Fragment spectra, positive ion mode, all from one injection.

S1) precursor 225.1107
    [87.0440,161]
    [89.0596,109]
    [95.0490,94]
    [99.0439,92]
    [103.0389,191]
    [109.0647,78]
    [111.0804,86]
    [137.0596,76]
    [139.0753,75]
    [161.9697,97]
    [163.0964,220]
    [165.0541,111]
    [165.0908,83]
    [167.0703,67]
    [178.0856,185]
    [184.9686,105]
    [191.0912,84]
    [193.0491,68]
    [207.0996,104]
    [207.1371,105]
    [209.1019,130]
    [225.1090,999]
Ion C10H18NaO4+, likely [M+Na]+ of C10H18O4; structure open. Confidence 0.75. Observed at 0.6 min.
Annotated peaks: 87.0440 = C4H7O2+ | 89.0596 = C4H9O2+ | 95.0490 = C6H7O+ | 99.0439 = C5H7O2+ | 103.0389 = C4H7O3+ | 109.0647 = C7H9O+ | 111.0804 = C7H11O+ | 137.0596 = C8H9O2+ (loss of C2H9NaO2) | 139.0753 = C8H11O2+ (loss of C2H7NaO2) | 163.0964 = C7H15O4+ (loss of C3H3Na) | 165.0908 = C10H13O2+ (loss of H5NaO2) | 207.0996 = C10H16NaO3+ (loss of H2O) | 225.1090 = C10H18NaO4+ (precursor)

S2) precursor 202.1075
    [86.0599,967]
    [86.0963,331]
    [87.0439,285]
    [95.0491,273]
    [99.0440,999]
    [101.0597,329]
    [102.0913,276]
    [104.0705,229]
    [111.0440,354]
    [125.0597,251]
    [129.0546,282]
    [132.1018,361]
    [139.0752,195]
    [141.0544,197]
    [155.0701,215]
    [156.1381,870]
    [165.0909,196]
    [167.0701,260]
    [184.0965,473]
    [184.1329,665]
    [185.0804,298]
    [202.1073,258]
Likely 4-(4-oxopentanoylamino)butanoic acid, CC(=O)CCC(=O)NCCCC(=O)O (C9H15NO4, [M+H]+). Confidence 0.72. Observed at 0.6 min.
Candidates for C9H15NO4 [M+H]+, with the chance of each: 4-(4-oxopentanoylamino)butanoic acid, CC(=O)CCC(=O)NCCCC(=O)O, p=72% | not listed, p=28%
Annotated peaks: 86.0599 = C4H8NO+ | 86.0963 = C5H12N+ | 87.0439 = C4H7O2+ from *CCCC(=O)O | 95.0491 = C6H7O+ | 99.0440 = C5H7O2+ from *C(=O)CCC(C)=O | 101.0597 = C5H9O2+ from *C(=O)CCC(C)=O | 102.0913 = C5H12NO+ | 104.0705 = C4H10NO2+ from *NCCCC(=O)O | 111.0440 = C6H7O2+ (loss of C3H9NO2) | 125.0597 = C7H9O2+ (loss of C2H7NO2) | 129.0546 = C6H9O3+ (loss of C3H7NO) | 132.1018 = C6H14NO2+ (loss of C3H2O2) | 139.0752 = C8H11O2+ (loss of CH5NO2) | 141.0544 = C7H9O3+ (loss of C2H7NO) | 155.0701 = C8H11O3+ (loss of CH5NO) | 167.0701 = C9H11O3+ (loss of H2O + NH3) | 184.0965 = C9H14NO3+ (loss of H2O) | 185.0804 = C9H13O4+ (loss of NH3) | 202.1073 = C9H16NO4+ (precursor)

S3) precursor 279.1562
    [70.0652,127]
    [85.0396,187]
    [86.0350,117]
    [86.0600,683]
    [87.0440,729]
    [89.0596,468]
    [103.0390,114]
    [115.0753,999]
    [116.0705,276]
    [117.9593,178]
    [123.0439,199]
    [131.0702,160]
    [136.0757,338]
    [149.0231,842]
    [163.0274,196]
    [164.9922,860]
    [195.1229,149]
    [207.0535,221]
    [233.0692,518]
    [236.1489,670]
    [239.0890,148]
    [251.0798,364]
Fragments with one fitting formula: 131.0702 C6H11O3+, 116.0705 C5H10NO2+, 115.0753 C6H11O2+, 103.0390 C4H7O3+, 89.0596 C4H9O2+, 87.0440 C4H7O2+, 86.0600 C4H8NO+, 85.0396 C3H5N2O+, 70.0652 C4H8N+. Observed at 0.6 min.

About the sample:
Source given for the study: built environment
Instrument: Q Exactive
This injection: surface location: floor_addIfOfficeOrLab; setting: teaching building; material: metal surface swab; extract: 50% ethanol; method: C18 positive ESI Q Exactive Plus
Dataset: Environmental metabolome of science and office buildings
